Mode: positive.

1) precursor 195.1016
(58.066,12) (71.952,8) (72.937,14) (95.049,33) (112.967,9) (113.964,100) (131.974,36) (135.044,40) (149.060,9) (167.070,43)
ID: Ion C11H15O3+, likely [M+H]+ of C11H14O3; structure open. It comes off at 5.6 min.

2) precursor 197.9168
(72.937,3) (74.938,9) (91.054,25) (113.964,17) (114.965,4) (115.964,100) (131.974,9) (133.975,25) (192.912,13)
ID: Likely inorganic or metal-containing ion. Estimated probability 0.80. It comes off at 5.6 min.

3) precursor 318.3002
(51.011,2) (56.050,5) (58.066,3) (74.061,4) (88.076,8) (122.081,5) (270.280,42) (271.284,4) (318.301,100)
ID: Tentatively N,N-bis(2-hydroxyethyl)tetradecan-1-amine oxide, CCCCCCCCCCCCCC[N+]([O-])(CCO)CCO or a related isomer (C18H39NO3, [M+H]+). Estimated probability 0.68. It comes off at 5.7 min.
Ranked candidates for C18H39NO3 [M+H]+: N,N-bis(2-hydroxyethyl)tetradecan-1-amine oxide, CCCCCCCCCCCCCC[N+]([O-])(CCO)CCO (0.68); other (0.32)
Peak assignments: 56.050 C3H6N+; 58.066 C3H8N+; 74.061 C3H8NO+; 88.076 C4H10NO+; 122.081 C4H12NO3+; 270.280 C17H36NO+ loss of CH4O2; 318.301 C18H40NO3+ (precursor)

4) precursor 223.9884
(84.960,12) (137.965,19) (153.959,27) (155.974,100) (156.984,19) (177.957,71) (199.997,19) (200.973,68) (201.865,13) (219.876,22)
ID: Likely inorganic or metal-containing ion. Estimated probability 0.80. It comes off at 5.9 min.

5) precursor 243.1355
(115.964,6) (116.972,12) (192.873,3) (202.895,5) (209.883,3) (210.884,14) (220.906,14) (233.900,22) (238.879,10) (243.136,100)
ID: Likely inorganic or metal-containing ion. Estimated probability 0.80. It comes off at 6.1 min.

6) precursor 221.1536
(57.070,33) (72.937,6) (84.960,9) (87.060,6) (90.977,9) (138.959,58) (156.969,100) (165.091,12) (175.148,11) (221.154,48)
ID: Ion formula probably C14H21O2+. Some main peaks are unassigned, so the spectrum may be mixed. It comes off at 6.1 min.

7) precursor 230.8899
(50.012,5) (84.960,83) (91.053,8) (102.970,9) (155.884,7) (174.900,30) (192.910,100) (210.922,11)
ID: Likely inorganic or metal-containing ion. Estimated probability 0.80. It comes off at 6.3 min.

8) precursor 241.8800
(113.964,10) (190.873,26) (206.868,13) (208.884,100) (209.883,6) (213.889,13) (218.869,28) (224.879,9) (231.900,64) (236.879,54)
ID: Likely inorganic or metal-containing ion. Estimated probability 0.80. It comes off at 6.4 min.

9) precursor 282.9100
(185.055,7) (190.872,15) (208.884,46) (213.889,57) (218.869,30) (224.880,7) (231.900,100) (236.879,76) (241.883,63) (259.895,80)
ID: Likely inorganic or metal-containing ion. Estimated probability 0.80. It comes off at 6.4 min.

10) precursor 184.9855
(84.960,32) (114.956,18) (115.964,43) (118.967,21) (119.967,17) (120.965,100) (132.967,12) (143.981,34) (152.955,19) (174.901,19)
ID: Likely inorganic or metal-containing ion. Estimated probability 0.80. It comes off at 6.7 min.

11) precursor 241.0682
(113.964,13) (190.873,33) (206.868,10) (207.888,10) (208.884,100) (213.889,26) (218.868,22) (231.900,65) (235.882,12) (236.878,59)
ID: Likely inorganic or metal-containing ion. Estimated probability 0.80. It comes off at 6.7 min.

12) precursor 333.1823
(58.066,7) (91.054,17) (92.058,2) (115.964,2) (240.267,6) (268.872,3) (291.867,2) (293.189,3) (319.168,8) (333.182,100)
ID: Tentatively Cannabinol, CCCCCc1cc(O)c2c(c1)OC(C)(C)c1ccc(C)cc1-2 or a related isomer (C21H26O2, [M+Na]+). Estimated probability 0.54. It comes off at 7.0 min.
Ranked candidates for C21H26O2 [M+Na]+: Cannabinol, CCCCCc1cc(O)c2c(c1)OC(C)(C)c1ccc(C)cc1-2 (0.49); other (0.51)
Peak assignments: 91.054 C7H7+; 319.168 C20H24NaO2+ loss of CH2; 333.182 C21H26NaO2+ (precursor)

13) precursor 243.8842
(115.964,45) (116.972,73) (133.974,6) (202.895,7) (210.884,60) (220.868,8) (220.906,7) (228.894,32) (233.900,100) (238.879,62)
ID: Likely inorganic or metal-containing ion. Estimated probability 0.80. It comes off at 7.4 min.

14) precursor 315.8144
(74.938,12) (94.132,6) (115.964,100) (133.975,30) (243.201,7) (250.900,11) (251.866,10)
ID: Likely inorganic or metal-containing ion. Estimated probability 0.80. It comes off at 7.4 min.

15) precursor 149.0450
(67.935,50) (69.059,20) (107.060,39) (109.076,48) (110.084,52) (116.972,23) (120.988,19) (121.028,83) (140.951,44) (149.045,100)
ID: No confident match or formula. It comes off at 7.6 min.

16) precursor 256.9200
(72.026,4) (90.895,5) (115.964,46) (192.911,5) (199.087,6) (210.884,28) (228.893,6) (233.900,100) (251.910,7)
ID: Likely inorganic or metal-containing ion. Estimated probability 0.80. It comes off at 7.7 min.

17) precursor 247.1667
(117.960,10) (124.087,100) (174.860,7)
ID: Ion formula probably C12H19N6+. A better scan would help confirm this. Estimated probability 0.73. It comes off at 8.0 min.
Peak assignments: 124.087 C6H10N3+

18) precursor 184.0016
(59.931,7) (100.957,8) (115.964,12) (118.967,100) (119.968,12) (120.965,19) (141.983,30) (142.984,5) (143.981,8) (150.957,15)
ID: Likely inorganic or metal-containing ion. Estimated probability 0.80. It comes off at 8.1 min.

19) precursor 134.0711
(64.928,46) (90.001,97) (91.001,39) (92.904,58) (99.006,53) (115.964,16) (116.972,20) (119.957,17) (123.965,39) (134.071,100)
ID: Likely inorganic or metal-containing ion. A better scan would help confirm this. Estimated probability 0.78. It comes off at 8.4 min.

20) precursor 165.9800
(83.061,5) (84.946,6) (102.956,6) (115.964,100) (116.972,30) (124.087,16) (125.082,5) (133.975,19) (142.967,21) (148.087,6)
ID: Likely inorganic or metal-containing ion. Estimated probability 0.80. It comes off at 8.5 min.

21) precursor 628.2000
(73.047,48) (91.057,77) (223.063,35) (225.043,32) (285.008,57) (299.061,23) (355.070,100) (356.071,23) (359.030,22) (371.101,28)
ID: Likely siloxane background ion. Estimated probability 0.95. It comes off at 8.8 min.

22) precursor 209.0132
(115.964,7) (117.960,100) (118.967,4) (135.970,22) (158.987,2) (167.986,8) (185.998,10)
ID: Likely inorganic or metal-containing ion. Estimated probability 0.80. It comes off at 8.9 min.

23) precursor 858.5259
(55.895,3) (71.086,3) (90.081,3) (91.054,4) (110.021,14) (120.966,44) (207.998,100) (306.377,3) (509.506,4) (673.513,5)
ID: Ion C46H78NNaO10P+, likely [M+Na]+ of C46H78NO10P; structure open. Estimated probability 0.82. It comes off at 9.0 min.
Peak assignments: 110.021 C3H5NNaO2+; 207.998 C3H8NNaO6P+

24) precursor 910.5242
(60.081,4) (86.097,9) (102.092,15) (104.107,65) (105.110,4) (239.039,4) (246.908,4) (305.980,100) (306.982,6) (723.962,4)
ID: Unassigned. It comes off at 9.1 min.

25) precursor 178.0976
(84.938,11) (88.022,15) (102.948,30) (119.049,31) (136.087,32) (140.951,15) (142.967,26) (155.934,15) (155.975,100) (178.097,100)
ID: Ion formula probably C9H12N3O+. This spectrum alone may not be enough to confirm it. It comes off at 9.1 min.

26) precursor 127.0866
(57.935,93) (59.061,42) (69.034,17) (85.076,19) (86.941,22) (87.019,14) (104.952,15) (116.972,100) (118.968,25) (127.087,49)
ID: Ion C6H11N2O+, likely [M+H]+ of C6H10N2O; structure open. It comes off at 9.2 min.

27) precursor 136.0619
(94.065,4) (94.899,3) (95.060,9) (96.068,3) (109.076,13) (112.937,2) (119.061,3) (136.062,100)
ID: The ion is C5H6N5+. It comes off at 9.5 min.

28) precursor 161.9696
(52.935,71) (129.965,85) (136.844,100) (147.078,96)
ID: Likely inorganic or metal-containing ion. Estimated probability 0.65. It comes off at 9.5 min.

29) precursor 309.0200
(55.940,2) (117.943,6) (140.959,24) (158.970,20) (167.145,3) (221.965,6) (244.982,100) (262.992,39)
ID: Likely inorganic or metal-containing ion. Estimated probability 0.80. It comes off at 9.7 min.

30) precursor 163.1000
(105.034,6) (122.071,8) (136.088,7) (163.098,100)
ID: Ion formula probably C8H11N4+. Estimated probability 0.83. It comes off at 10.7 min.
Peak assignments: 122.071 C6H8N3+ loss of C2H3N; 136.088 C7H10N3+ loss of HCN; 163.098 C8H11N4+ (precursor)

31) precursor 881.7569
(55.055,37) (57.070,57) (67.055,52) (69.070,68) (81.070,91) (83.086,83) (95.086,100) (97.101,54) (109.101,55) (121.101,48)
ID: Ion C55H102NaO6+, likely [M+Na]+ of C55H102O6; structure open. Estimated probability 0.89. It comes off at 10.9 min.
Peak assignments: 55.055 C4H7+; 57.070 C4H9+; 67.055 C5H7+; 69.070 C5H9+; 81.070 C6H9+; 83.086 C6H11+; 95.086 C7H11+; 97.101 C7H13+; 109.101 C8H13+; 121.101 C9H13+

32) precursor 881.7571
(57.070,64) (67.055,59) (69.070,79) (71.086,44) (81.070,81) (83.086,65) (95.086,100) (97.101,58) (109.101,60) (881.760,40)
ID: Ion C55H102NaO6+, likely [M+Na]+ of C55H102O6; structure open. Estimated probability 0.89. It comes off at 11.4 min.
Peak assignments: 57.070 C4H9+; 67.055 C5H7+; 69.070 C5H9+; 71.086 C5H11+; 81.070 C6H9+; 83.086 C6H11+; 95.086 C7H11+; 97.101 C7H13+; 109.101 C8H13+; 881.760 C55H102NaO6+ (precursor)

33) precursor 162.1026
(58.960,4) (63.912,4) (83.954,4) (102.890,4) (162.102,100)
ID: Ion formula probably C9H12N3+. It comes off at 11.7 min.

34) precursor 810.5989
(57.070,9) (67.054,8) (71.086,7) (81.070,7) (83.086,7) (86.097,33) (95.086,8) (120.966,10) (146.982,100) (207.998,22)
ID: Ion formula probably C46H85NO8P+. This spectrum alone may not be enough to confirm it. Some main peaks are unassigned, so the spectrum may be mixed. It comes off at 11.8 min.

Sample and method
MS platform: Q Exactive
Sample: run type: blank
Title: ABX 3D Mouse Plates 22-28
